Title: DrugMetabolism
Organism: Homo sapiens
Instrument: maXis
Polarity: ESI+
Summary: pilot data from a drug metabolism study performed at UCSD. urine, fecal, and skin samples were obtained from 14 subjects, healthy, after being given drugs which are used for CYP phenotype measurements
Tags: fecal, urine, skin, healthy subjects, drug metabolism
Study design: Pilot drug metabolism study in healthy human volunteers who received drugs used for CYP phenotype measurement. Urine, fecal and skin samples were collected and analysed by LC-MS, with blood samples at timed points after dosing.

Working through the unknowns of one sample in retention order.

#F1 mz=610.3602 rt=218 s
high [> 30 %]: m/z 416.3134 [C26H42NO3+ (loss of C6H10O7)]
mid [10–30 %]: m/z 189.1726 341.2841 [C24H37O+] 417.3182 418.3222
low [≤ 10 %]: m/z 132.9853 147.1158 [C11H15+] 227.1760 [C17H23+] 285.1122 [C17H17O4+] 323.2403 [C16H35O6+] 350.1900 445.9853 497.1223 591.8148
Best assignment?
Tentative composition C32H52NO10+. This scan alone may not settle the call.
Candidates for C32H51NO10 [M+H]+, with the chance of each: 27% CC(CCC(=O)NCC(=O)O)C1CCC2C3CCC4CC(OC5OC(C(=O)O)C(O)C(O)C5O)CCC4(C)C3CCC12C | 73% not listed

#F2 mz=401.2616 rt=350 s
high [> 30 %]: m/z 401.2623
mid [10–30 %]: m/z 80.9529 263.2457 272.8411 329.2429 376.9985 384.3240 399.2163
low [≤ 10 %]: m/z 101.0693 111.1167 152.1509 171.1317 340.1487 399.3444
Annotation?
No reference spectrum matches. Formula: undetermined. Fragments with one fitting formula: 111.1167 C8H15+, 101.0693 C4H9N2O+.

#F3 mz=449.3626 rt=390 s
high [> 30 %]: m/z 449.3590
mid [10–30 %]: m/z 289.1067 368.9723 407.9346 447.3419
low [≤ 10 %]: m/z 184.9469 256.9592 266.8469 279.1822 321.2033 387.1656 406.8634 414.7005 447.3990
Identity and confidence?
Tentative composition C26H50NaO4+. Another ion of the same compound would help confirm this.
